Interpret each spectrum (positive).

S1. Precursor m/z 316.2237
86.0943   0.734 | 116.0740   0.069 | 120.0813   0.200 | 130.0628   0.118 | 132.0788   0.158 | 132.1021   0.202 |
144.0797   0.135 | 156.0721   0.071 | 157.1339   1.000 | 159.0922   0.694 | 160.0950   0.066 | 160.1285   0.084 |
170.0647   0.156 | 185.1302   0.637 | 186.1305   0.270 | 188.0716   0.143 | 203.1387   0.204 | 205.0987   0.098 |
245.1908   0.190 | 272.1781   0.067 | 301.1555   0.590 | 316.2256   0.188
Best ion formula, uncertain: C15H30N3O4+. A better scan would help confirm this. tR 2.8 min.

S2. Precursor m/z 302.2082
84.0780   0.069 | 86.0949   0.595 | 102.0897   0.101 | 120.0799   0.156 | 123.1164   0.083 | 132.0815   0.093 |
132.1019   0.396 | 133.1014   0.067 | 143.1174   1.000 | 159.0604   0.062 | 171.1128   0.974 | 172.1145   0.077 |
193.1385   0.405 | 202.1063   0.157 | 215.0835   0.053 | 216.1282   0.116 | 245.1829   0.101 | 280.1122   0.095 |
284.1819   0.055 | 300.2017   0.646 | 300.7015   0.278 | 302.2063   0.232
Best ion formula, uncertain: C14H28N3O4+. A better scan would help confirm this. tR 2.8 min.
Candidates for C14H27N3O4 [M+H]+, with the chance of each: 0.15 Gly-Leu-Leu, CC(C)CC(NC(=O)C(CC(C)C)NC(=O)CN)C(=O)O | 0.08 Gly-Ile-Leu, CCC(C)C(NC(=O)CN)C(=O)NC(CC(C)C)C(=O)O | 0.06 Gly-Leu-Ile, CCC(C)C(NC(=O)C(CC(C)C)NC(=O)CN)C(=O)O | 0.04 Gly-Ile-Ile, CCC(C)C(NC(=O)C(NC(=O)CN)C(C)CC)C(=O)O | 0.04 CC(C)CC(N)C(=O)NCC(=O)NC(CC(C)C)C(=O)O | 0.63 other

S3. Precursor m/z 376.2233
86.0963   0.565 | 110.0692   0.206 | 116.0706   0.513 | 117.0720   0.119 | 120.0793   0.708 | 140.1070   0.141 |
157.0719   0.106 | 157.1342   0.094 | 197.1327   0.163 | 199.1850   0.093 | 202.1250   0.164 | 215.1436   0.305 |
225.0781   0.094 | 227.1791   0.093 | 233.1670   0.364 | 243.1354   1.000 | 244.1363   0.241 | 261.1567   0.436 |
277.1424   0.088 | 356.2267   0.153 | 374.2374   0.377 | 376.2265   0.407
Likely formula C20H29N3O4 ([M+H]+, ion C20H30N3O4+). tR 2.8 min.

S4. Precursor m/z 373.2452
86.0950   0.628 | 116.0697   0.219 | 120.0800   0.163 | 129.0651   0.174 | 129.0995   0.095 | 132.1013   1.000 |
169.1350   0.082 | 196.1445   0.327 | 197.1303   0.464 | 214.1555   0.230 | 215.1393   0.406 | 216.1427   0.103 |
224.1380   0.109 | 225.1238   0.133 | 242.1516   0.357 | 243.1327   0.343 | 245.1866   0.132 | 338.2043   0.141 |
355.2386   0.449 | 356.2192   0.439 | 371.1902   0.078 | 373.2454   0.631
Tentatively Gln-Leu-Ile, CCC(C)C(NC(=O)C(CC(C)C)NC(=O)C(N)CCC(N)=O)C(=O)O or a related isomer (C17H32N4O5, [M+H]+). tR 2.7 min.
Candidates for C17H32N4O5 [M+H]+, with the chance of each: 0.06 Gln-Leu-Leu, CC(C)CC(NC(=O)C(CC(C)C)NC(=O)C(N)CCC(N)=O)C(=O)O | 0.04 Gln-Ile-Leu, CCC(C)C(NC(=O)C(N)CCC(N)=O)C(=O)NC(CC(C)C)C(=O)O | 0.03 Gln-Leu-Ile, CCC(C)C(NC(=O)C(CC(C)C)NC(=O)C(N)CCC(N)=O)C(=O)O | 0.87 other

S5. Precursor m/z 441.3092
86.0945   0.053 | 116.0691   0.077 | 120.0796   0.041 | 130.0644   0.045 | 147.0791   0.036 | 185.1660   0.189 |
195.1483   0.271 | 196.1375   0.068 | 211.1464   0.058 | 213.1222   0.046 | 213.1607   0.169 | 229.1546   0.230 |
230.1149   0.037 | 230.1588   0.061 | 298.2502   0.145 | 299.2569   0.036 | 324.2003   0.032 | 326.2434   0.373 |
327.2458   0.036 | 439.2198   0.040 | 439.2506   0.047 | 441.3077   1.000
Likely formula C22H40N4O5 ([M+H]+, ion C22H41N4O5+). tR 2.8 min.

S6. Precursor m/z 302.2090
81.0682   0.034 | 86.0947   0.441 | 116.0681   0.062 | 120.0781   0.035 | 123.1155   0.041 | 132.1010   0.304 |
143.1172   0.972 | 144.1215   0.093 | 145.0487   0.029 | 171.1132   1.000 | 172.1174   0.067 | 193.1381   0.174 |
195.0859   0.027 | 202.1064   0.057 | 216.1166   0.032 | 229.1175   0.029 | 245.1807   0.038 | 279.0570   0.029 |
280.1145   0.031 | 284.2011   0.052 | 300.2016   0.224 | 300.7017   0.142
Best ion formula, uncertain: C14H28N3O4+. A better scan would help confirm this. tR 2.8 min.

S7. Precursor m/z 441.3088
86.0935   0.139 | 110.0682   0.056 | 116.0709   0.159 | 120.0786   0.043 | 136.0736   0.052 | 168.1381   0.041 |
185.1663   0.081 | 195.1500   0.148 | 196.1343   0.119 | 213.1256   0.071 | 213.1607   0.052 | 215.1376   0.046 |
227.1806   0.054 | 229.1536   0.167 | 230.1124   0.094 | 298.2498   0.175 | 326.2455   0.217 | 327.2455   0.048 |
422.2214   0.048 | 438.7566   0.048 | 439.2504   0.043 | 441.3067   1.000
Best ion formula, uncertain: C22H41N4O5+. A better scan would help confirm this. tR 2.9 min.

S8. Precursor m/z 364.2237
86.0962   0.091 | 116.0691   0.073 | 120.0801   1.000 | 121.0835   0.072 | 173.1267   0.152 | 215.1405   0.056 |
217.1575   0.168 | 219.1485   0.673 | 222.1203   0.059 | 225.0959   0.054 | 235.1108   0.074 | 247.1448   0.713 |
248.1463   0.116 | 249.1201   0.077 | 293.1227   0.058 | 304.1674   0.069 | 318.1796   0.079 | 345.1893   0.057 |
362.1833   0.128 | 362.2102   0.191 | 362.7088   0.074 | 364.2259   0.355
Likely formula C19H29N3O4 ([M+H]+, ion C19H30N3O4+). tR 2.9 min.
Candidates for C19H29N3O4 [M+H]+, with the chance of each: 0.38 Phe-Val-Val, CC(C)C(NC(=O)C(NC(=O)C(N)Cc1ccccc1)C(C)C)C(=O)O | 0.07 Val-Phe-Val, CC(C)C(N)C(=O)NC(Cc1ccccc1)C(=O)NC(C(=O)O)C(C)C | 0.03 CCOC(=O)C(C)NC(=O)C(NC(=O)C(N)Cc1ccccc1)C(C)C (in silico) | 0.52 other

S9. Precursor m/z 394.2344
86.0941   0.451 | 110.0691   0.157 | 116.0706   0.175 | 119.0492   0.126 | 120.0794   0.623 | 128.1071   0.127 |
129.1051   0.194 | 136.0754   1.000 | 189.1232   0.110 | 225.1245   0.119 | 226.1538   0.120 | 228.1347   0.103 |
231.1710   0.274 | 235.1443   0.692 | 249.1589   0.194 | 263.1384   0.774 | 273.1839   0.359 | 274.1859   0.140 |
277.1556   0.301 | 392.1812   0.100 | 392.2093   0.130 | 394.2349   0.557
By mass alone: 136.0754 C8H10NO+, 128.1071 C7H14NO+, 116.0706 C5H10NO2+. Commonly read as 136.0754 (tyrosine immonium), though other structures fit. Formula: undetermined. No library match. tR 2.7 min.

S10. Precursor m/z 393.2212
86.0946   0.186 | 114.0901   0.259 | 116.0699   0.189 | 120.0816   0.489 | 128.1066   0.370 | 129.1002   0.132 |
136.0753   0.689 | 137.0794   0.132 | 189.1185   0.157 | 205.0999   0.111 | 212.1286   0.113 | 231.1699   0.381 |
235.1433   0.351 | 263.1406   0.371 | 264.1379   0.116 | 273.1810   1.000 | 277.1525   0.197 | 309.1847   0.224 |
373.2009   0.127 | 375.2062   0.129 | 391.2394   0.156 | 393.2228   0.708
By mass alone: 136.0753 C8H10NO+, 128.1066 C7H14NO+, 116.0699 C5H10NO2+. Commonly read as 136.0753 (tyrosine immonium), though other structures fit. Formula: undetermined. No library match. tR 2.8 min.

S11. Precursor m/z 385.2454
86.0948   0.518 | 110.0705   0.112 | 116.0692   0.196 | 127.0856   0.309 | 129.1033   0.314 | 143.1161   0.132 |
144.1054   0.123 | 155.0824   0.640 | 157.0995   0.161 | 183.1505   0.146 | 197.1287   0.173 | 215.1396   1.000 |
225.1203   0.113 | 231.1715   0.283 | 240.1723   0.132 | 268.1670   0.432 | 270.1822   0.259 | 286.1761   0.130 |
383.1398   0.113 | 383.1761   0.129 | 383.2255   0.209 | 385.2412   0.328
Ion formula C18H33N4O5+; adduct and structure open. A better scan would help confirm this. tR 2.7 min.

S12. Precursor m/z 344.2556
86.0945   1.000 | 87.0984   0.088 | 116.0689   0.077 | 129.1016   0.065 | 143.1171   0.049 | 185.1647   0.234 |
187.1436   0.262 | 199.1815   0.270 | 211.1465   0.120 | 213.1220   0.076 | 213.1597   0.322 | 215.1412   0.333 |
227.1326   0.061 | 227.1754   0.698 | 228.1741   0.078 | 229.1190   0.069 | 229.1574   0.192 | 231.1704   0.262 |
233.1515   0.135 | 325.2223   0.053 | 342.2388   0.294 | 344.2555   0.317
Ion formula C17H34N3O4+; adduct and structure open. tR 2.8 min.

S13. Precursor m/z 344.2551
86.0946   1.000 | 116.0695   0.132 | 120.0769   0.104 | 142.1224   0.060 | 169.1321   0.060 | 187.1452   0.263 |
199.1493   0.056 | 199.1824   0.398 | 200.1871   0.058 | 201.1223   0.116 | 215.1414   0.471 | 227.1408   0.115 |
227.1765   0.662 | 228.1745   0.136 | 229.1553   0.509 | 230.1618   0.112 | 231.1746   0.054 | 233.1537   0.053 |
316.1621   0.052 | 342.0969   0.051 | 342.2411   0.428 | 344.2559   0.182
Best ion formula, uncertain: C17H34N3O4+. A better scan would help confirm this. tR 2.7 min.

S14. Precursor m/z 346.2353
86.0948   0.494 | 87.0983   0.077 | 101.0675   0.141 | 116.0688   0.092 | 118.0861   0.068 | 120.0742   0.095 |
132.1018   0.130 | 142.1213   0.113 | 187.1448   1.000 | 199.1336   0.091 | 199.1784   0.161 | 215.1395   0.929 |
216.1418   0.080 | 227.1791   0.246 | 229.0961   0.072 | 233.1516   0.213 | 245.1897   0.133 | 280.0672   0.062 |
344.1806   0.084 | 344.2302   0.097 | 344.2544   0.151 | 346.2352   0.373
Best ion formula, uncertain: C16H32N3O5+. A better scan would help confirm this. tR 2.7 min.

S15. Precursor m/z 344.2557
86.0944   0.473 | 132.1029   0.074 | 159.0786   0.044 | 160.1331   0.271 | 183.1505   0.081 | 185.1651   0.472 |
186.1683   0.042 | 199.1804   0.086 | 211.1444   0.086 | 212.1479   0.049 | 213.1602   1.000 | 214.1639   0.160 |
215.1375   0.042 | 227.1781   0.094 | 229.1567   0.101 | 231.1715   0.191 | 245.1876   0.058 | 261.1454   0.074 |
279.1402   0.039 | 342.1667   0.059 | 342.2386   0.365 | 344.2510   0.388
Ion formula C17H34N3O4+; adduct and structure open. A better scan would help confirm this. tR 2.9 min.

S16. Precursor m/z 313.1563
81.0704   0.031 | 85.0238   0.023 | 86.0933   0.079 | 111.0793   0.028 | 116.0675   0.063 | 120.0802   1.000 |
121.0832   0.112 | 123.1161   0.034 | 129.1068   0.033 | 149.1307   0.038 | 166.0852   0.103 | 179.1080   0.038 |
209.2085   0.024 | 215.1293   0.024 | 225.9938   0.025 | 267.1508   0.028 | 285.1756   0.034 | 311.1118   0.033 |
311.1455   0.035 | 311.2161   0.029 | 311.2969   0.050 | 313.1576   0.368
Tentatively Phe-Phe, NC(Cc1ccccc1)C(=O)NC(Cc1ccccc1)C(=O)O or a related isomer (C18H20N2O3, [M+H]+). Class: Carboxylic acids and derivatives. A better scan would help confirm this. tR 2.9 min.
Candidates for C18H20N2O3 [M+H]+, with the chance of each: 0.52 Phe-Phe, NC(Cc1ccccc1)C(=O)NC(Cc1ccccc1)C(=O)O | 0.48 other

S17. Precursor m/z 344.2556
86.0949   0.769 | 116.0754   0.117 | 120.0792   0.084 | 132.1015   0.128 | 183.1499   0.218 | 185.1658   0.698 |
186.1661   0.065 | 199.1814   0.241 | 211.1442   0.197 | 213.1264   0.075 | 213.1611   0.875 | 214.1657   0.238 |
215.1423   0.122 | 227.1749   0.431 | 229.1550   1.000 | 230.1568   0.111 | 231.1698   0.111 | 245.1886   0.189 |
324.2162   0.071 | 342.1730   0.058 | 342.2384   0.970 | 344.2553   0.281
Ion formula C17H34N3O4+; adduct and structure open. A better scan would help confirm this. tR 2.8 min.

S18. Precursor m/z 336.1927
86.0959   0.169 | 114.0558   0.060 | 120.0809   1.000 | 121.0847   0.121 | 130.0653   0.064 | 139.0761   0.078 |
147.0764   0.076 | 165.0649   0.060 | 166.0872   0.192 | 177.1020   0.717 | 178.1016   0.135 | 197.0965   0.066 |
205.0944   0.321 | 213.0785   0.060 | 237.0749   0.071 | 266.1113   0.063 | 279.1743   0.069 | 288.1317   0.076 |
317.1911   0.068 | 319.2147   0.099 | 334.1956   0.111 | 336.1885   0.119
Best ion formula, uncertain: C17H26N3O4+. tR 2.8 min.
Candidates for C17H25N3O4 [M+H]+, with the chance of each: 0.10 Phe-Gly-Leu, CC(C)CC(NC(=O)CNC(=O)C(N)Cc1ccccc1)C(=O)O | 0.08 Gly-Phe-Leu, CC(C)CC(NC(=O)C(Cc1ccccc1)NC(=O)CN)C(=O)O | 0.08 Leu-Gly-Phe, CC(C)CC(N)C(=O)NCC(=O)NC(Cc1ccccc1)C(=O)O | 0.07 Gly-Phe-Ile, CCC(C)C(NC(=O)C(Cc1ccccc1)NC(=O)CN)C(=O)O | 0.06 Gly-Leu-Phe, CC(C)CC(NC(=O)CN)C(=O)NC(Cc1ccccc1)C(=O)O | 0.61 other

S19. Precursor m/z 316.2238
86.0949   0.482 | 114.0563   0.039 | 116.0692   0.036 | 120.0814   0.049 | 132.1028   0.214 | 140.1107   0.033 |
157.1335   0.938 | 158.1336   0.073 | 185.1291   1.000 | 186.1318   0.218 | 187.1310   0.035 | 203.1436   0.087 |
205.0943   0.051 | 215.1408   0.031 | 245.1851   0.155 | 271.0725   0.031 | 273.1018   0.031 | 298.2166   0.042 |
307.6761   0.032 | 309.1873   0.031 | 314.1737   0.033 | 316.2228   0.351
Best ion formula, uncertain: C15H30N3O4+. A better scan would help confirm this. tR 2.7 min.

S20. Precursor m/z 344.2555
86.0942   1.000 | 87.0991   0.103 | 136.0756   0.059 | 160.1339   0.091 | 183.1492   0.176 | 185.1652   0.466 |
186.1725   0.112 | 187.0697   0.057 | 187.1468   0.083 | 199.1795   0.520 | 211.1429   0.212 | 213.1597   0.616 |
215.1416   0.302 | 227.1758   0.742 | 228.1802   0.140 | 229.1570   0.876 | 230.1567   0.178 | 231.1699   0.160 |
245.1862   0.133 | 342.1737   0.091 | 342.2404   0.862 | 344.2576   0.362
Ion formula C17H34N3O4+; adduct and structure open. tR 2.8 min.

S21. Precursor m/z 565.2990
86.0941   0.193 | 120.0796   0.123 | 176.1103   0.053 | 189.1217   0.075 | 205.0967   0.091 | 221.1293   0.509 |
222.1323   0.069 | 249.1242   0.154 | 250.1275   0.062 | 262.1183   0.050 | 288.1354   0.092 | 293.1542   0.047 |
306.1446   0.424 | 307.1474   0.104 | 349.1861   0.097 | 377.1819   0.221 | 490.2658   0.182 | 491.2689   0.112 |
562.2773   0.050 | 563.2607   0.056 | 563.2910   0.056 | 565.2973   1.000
Precursor loses C2H5NO2 to 490.2658. Likely formula C26H40N6O8 ([M+H]+, ion C26H41N6O8+). Class: Polypeptides. tR 2.7 min.

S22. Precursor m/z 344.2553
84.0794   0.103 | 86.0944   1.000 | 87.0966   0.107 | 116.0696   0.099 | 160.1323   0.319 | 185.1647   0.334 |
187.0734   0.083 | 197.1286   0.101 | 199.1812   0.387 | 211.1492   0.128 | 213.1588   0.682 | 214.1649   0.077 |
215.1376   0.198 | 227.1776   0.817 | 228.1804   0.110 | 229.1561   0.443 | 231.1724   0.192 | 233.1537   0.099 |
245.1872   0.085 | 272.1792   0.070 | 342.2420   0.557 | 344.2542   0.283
Ion formula C17H34N3O4+; adduct and structure open. tR 2.8 min.

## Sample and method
Source: Mus musculus
MS platform: maXis
Preparation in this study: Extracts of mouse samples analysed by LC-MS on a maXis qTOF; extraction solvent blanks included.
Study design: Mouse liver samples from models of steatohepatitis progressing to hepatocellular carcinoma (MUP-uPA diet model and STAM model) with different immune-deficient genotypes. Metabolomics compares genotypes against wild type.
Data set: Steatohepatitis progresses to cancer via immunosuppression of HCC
